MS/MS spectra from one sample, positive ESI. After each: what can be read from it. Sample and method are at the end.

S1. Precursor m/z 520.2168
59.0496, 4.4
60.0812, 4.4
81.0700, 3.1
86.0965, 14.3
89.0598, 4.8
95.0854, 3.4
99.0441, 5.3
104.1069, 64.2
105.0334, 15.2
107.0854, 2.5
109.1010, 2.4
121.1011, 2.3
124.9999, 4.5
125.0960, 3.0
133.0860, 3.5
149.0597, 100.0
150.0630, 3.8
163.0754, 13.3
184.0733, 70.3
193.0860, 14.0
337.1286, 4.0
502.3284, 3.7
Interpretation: Formula candidates: C26H34NO10+, score 0.86. Under C26H34NO10+: assigned ions: 149.0597 C9H9O2+, 105.0334 C7H5O+. Elutes at 248 s.

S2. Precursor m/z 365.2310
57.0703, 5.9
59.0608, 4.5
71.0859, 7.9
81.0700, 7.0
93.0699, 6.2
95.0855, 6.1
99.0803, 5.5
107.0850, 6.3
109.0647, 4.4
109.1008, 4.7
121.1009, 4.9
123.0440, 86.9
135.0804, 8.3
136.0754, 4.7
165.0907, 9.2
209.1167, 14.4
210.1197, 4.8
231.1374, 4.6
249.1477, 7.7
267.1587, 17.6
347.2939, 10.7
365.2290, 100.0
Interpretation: Formula candidates: C21H33O5+, score 0.90. Under C21H33O5+: peaks explained: 267.1587 C15H23O4+, 209.1167 C12H17O3+, 165.0907 C10H13O2+, 123.0440 C7H7O2+. Elutes at 250 s.

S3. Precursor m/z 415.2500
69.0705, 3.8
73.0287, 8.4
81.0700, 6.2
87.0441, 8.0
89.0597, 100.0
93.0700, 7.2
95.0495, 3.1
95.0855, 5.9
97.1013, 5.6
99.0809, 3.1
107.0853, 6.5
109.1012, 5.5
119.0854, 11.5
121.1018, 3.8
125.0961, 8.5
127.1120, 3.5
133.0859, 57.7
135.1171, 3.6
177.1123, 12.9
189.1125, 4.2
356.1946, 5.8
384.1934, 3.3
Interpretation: Ion formula probably C22H39O5S+. Possibly formed in the source. Elutes at 250 s.

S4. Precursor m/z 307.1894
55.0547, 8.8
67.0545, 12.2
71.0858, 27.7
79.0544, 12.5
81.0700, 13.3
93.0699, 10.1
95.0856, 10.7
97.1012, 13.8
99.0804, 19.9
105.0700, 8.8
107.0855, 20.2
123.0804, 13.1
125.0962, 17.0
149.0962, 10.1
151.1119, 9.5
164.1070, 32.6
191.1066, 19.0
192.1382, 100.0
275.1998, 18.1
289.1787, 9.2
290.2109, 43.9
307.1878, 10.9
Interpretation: The ion is C18H27O4+. A better scan would help confirm this. Elutes at 252 s.

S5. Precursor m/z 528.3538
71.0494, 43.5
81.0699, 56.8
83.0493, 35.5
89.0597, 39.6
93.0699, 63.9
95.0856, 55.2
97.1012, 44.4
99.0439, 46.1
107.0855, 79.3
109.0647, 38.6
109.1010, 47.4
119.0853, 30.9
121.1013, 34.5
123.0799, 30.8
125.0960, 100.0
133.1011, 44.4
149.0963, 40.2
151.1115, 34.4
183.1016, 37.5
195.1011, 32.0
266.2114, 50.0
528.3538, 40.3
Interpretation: Ion formula probably C28H50NO8+. Elutes at 252 s.

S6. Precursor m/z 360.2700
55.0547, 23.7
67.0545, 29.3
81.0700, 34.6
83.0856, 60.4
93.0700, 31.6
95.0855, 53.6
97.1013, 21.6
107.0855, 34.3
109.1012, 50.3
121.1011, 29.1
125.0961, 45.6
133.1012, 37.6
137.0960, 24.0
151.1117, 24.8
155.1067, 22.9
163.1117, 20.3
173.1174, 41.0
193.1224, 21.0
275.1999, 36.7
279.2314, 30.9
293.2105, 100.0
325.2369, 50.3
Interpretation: Low-mass fragments fit 109.1012 C8H13+, 95.0855 C7H11+, 83.0856 C6H11+. Elutes at 253 s.

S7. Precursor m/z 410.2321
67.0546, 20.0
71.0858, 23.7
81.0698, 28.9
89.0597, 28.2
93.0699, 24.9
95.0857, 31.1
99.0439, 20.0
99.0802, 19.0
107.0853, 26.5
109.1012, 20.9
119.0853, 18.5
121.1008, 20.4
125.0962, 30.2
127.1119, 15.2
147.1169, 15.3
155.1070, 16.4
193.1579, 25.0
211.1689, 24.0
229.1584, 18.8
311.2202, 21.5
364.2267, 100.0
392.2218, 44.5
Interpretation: Ion formula probably C25H32NO4+. Elutes at 255 s.

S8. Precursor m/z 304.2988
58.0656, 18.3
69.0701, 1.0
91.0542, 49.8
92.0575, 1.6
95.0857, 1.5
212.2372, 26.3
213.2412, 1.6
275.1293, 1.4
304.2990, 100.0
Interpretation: [M]+ of C21H38N; a weak lead is Benzododecinium, CCCCCCCCCCCC[N+](C)(C)Cc1ccccc1 or something close to it. Likely class: Benzene and substituted derivatives. Elutes at 256 s.
Ranked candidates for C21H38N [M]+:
  Benzododecinium, CCCCCCCCCCCC[N+](C)(C)Cc1ccccc1 (70%)
  none of these (30%)

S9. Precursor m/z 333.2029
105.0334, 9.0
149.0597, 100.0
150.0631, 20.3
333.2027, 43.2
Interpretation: Ion C18H30NaO4+, likely [M+Na]+ of C18H30O4; structure open. A better scan would help confirm this. Elutes at 256 s.

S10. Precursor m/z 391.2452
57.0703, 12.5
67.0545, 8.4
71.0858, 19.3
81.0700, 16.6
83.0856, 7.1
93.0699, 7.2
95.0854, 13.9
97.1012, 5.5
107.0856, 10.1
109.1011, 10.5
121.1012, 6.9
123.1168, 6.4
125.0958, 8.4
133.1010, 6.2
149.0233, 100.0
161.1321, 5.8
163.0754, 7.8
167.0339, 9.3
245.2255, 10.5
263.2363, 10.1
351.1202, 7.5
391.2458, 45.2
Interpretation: Ion C21H36NaO5+, likely [M+Na]+ of C21H36O5; structure open. A better scan would help confirm this. Elutes at 257 s.

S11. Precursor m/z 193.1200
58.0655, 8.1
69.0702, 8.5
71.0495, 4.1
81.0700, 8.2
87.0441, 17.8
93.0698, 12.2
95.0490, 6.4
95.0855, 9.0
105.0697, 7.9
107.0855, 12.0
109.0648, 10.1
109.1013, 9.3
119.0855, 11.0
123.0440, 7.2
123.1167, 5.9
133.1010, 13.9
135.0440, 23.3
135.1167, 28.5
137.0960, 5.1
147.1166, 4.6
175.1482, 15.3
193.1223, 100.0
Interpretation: Ion C12H17O2+, likely [M+H]+ of C12H16O2; structure open. Elutes at 257 s.

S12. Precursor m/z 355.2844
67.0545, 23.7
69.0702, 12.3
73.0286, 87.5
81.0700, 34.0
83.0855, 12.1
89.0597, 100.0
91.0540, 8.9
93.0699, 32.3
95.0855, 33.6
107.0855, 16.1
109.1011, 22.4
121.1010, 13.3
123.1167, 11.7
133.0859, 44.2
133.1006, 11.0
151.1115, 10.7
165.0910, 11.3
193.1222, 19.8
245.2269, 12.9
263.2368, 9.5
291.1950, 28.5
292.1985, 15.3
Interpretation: Ion C21H39O4+, likely [M+H]+ of C21H38O4; structure open. A better scan would help confirm this. Elutes at 257 s.

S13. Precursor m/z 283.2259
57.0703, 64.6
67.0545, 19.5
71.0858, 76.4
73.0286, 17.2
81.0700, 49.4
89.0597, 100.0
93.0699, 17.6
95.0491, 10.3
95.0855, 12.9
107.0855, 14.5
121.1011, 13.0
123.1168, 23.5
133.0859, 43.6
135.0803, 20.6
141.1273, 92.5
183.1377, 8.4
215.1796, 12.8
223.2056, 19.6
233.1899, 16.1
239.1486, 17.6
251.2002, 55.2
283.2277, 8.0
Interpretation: Ion C17H31O3+, likely [M+H]+ of C17H30O3; structure open. Elutes at 258 s.

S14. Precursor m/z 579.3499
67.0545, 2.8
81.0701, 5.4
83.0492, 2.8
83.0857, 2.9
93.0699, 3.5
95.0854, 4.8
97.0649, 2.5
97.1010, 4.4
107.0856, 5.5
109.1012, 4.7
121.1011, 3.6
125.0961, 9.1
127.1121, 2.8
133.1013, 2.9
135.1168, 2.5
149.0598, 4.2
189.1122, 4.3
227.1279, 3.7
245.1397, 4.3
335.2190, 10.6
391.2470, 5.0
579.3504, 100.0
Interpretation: Ion formula probably C30H52NaO9+. This ion alone may not settle the call. Elutes at 258 s.

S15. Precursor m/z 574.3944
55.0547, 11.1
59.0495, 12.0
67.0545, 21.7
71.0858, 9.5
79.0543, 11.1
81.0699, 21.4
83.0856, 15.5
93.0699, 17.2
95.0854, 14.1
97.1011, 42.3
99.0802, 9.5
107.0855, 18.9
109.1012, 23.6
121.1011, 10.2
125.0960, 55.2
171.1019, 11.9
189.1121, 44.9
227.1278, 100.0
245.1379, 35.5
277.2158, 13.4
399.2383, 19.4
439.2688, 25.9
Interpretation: Formula candidates: C30H56NO9+, score 0.79. Low-mass fragments fit 125.0960 C8H13O+, 109.1012 C8H13+, 97.1011 C7H13+. Elutes at 258 s.

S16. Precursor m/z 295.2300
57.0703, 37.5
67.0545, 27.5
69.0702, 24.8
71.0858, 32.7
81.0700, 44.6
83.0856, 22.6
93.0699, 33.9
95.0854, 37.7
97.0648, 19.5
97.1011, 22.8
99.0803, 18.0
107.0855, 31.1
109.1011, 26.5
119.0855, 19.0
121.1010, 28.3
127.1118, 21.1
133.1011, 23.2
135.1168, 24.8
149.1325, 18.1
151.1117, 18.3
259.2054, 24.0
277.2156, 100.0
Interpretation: Low-mass fragments fit 95.0854 C7H11+, 81.0700 C6H9+, 57.0703 C4H9+. Elutes at 259 s.

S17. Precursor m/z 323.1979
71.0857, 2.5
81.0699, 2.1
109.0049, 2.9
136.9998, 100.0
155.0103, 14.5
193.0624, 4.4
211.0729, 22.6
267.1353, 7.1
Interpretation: Likely butyl 3-dibutoxyphosphorylpropanoate, CCCCOC(=O)CCP(=O)(OCCCC)OCCCC (C15H31O5P, [M+H]+). Likely class: Organic phosphonic acids and derivatives. Elutes at 259 s.
Ranked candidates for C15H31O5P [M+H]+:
  butyl 3-dibutoxyphosphorylpropanoate, CCCCOC(=O)CCP(=O)(OCCCC)OCCCC (73%)
  none of these (27%)

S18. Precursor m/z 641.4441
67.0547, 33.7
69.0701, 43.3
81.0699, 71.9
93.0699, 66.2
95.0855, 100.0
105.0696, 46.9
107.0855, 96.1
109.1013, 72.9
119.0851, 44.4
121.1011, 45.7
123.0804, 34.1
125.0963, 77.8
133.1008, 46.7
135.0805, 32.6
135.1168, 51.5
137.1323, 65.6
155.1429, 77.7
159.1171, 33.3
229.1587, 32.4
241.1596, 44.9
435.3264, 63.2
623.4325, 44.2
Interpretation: Formula candidates: C38H62N2O4P+, score 0.10. Mass differences fit H2O to 623.4325. Low-mass fragments fit 125.0963 C8H13O+, 107.0855 C8H11+, 95.0855 C7H11+. Elutes at 260 s.

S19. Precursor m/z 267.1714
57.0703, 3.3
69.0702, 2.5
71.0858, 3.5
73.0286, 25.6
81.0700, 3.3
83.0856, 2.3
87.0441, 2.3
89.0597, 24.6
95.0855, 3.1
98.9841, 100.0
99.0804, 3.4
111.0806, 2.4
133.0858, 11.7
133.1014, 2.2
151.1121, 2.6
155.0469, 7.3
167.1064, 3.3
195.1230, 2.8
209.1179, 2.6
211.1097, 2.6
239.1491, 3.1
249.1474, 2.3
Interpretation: Formula candidates: C12H28O4P+, score 0.62. If right, neutral C12H27O4P, [M+H]+. Low-mass fragments fit 133.0858 C6H13O3+, 89.0597 C4H9O2+, 73.0286 C3H5O2+. Elutes at 260 s.

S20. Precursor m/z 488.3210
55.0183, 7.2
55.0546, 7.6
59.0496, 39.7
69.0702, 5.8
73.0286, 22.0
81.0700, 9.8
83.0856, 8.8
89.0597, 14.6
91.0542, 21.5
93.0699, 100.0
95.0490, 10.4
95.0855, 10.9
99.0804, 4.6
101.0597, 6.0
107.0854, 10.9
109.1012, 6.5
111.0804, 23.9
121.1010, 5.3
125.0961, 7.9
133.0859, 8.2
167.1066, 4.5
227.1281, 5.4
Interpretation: Ion formula probably C25H46NO8+. This ion alone may not settle the call. Elutes at 261 s.

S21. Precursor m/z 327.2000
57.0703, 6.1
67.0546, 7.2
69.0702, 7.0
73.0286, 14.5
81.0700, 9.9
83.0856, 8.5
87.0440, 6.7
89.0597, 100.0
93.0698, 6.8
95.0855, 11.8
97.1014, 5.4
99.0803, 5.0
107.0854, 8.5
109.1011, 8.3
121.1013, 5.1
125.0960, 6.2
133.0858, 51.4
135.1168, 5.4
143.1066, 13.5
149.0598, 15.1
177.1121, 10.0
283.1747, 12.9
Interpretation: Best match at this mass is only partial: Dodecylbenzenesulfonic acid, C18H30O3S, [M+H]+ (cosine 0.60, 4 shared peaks). Formula candidates: C14H31O8+, score 0.49. Low-mass fragments fit 133.0858 C6H13O3+, 89.0597 C4H9O2+, 73.0286 C3H5O2+. Elutes at 261 s.

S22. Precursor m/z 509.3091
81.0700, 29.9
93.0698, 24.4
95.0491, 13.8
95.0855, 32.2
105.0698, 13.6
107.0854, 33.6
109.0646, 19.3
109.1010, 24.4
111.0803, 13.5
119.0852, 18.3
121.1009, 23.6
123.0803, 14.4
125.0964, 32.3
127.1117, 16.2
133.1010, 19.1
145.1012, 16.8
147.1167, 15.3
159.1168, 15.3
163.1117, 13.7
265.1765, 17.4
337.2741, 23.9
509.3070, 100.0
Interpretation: Ion formula probably C26H46NaO8+. This ion alone may not settle the call. Elutes at 261 s.

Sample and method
Source given for the study: environmental samples
MS platform: Q Exactive
Preparation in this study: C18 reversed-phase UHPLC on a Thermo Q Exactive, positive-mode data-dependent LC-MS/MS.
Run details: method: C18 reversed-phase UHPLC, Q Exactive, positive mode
Project: EMP 500 Metabolomics
Tags: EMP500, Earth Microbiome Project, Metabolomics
